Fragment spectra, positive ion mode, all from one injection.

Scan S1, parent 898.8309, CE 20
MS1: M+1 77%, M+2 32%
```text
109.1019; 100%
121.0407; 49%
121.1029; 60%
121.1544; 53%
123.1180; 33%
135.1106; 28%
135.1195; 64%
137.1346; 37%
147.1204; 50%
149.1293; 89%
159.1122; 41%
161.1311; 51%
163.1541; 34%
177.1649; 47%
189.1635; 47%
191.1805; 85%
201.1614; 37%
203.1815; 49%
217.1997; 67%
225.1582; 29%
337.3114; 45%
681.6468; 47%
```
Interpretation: Fragments with one fitting formula: 109.1019 C8H13+. No confident formula. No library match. It comes off at 9.9 min.

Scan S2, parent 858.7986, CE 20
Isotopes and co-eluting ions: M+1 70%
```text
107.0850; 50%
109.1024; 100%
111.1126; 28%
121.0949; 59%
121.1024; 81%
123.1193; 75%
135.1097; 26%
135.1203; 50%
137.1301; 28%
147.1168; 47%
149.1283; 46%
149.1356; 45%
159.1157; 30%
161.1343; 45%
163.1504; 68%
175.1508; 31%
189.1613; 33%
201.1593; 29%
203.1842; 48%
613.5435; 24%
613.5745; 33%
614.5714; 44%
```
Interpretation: Fragments with one fitting formula: 147.1168 C11H15+, 109.1024 C8H13+, 107.0850 C8H11+. No confident formula. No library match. It comes off at 10.0 min.

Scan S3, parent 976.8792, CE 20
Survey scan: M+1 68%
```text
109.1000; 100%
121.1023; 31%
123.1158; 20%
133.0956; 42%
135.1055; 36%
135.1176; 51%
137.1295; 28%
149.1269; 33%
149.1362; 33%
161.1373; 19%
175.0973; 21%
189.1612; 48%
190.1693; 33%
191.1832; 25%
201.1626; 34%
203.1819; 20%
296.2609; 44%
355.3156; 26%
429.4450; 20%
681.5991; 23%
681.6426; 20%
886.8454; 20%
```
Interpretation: No confident formula. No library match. It comes off at 10.2 min.

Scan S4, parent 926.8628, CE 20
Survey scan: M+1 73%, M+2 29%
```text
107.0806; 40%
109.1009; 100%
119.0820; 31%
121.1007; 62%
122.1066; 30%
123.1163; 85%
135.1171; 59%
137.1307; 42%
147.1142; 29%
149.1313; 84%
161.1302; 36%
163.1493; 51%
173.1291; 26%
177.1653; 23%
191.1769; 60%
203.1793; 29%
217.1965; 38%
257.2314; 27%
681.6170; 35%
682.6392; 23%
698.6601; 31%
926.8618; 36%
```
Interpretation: Fragments with one fitting formula: 163.1493 C12H19+, 109.1009 C8H13+, 107.0806 C3H11N2O2+. No confident formula. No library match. It comes off at 10.4 min.

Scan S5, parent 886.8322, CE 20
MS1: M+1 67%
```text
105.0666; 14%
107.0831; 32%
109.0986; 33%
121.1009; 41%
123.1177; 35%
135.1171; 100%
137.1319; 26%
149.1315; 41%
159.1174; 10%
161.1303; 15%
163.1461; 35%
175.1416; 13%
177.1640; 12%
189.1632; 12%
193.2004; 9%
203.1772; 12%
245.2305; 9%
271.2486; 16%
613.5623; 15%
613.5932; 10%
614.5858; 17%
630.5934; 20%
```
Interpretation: Fragments with one fitting formula: 159.1174 C12H15+. No confident formula. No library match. It comes off at 10.5 min.

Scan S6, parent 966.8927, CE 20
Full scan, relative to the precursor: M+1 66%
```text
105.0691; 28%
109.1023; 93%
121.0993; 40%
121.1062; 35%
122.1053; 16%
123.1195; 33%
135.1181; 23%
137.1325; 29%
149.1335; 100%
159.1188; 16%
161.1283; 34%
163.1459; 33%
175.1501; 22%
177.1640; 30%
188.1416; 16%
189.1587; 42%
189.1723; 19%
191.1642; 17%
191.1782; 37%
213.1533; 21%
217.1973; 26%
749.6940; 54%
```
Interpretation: Fragments with one fitting formula: 137.1325 C10H17+, 109.1023 C8H13+. No confident formula. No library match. It comes off at 10.6 min.

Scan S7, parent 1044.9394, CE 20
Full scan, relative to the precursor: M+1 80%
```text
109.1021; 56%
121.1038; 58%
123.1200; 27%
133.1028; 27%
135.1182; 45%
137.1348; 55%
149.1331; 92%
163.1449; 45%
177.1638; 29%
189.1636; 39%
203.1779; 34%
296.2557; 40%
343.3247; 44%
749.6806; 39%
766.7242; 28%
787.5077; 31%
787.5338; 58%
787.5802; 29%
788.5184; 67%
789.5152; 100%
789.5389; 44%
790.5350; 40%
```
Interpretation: Fragments with one fitting formula: 109.1021 C8H13+. No confident formula. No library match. It comes off at 10.9 min.

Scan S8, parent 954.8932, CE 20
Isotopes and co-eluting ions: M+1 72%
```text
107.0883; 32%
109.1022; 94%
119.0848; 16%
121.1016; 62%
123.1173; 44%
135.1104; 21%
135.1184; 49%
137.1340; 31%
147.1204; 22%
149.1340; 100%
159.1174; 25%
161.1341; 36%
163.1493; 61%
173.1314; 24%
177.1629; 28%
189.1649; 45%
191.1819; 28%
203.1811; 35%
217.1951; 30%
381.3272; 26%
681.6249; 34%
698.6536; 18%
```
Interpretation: Fragments with one fitting formula: 163.1493 C12H19+, 159.1174 C12H15+, 109.1022 C8H13+. No confident formula. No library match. It comes off at 10.9 min.

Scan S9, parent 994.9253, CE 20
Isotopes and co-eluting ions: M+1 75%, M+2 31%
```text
107.0862; 35% "C8H11+"
109.1014; 99% "C8H13+"
119.0863; 28% "C9H11+"
121.0994; 100%
123.1169; 53%
135.1166; 52%
137.1342; 46%
147.1181; 18%
149.1340; 85%
159.1153; 20%
163.1482; 56% "C12H19+"
177.1645; 22% "C13H21+"
189.1551; 36%
189.1660; 44%
191.1775; 40%
203.1796; 57% "C15H23+"
217.1939; 25% "C16H25+"
749.6878; 37% "C54H87N+•"
750.6868; 35% "C54H88N+"
766.7087; 47%
767.7299; 29% "C55H93N+•"
994.9293; 29% "precursor"
```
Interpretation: Best ion formula, uncertain: C69H120NO2+. Estimated probability 0.67. It comes off at 11.2 min.

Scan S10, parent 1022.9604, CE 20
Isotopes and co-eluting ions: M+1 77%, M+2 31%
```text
107.0856; 41% "C8H11+"
109.1006; 100% "C8H13+"
121.1008; 85%
123.1182; 46%
135.1174; 47%
137.1337; 31% "C10H17+"
147.1201; 24%
149.1252; 32%
149.1340; 72%
159.1161; 24% "C12H15+"
161.1313; 25% "C12H17+"
163.1479; 63% "C12H19+"
175.1481; 23% "C13H19+"
177.1630; 30% "C13H21+"
189.1645; 53% "C14H21+"
191.1788; 43% "C14H23+"
203.1797; 34% "C15H23+"
217.1939; 30% "C16H25+"
749.6920; 55% "C55H89+"
750.6816; 18%
766.7209; 44% "C55H92N+"
767.7202; 20%
```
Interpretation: Best ion formula, uncertain: C71H124NO2+. A better scan would help confirm this. Estimated probability 0.77. It comes off at 11.8 min.

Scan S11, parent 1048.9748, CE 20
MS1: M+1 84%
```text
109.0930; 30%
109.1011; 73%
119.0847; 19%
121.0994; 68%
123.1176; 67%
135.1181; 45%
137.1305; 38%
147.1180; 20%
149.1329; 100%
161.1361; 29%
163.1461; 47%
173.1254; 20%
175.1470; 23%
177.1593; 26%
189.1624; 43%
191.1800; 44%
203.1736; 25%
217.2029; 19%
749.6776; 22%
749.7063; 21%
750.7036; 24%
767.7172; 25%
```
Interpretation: Fragments with one fitting formula: 147.1180 C11H15+, 109.1011 C8H13+. No confident formula. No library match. It comes off at 11.8 min.

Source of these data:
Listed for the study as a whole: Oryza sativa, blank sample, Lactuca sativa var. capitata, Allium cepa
Instrument: Waters Xevo G2 Q-Tof
Sample metadata: tissue: leaf; organism: Laurus nobilis
Project: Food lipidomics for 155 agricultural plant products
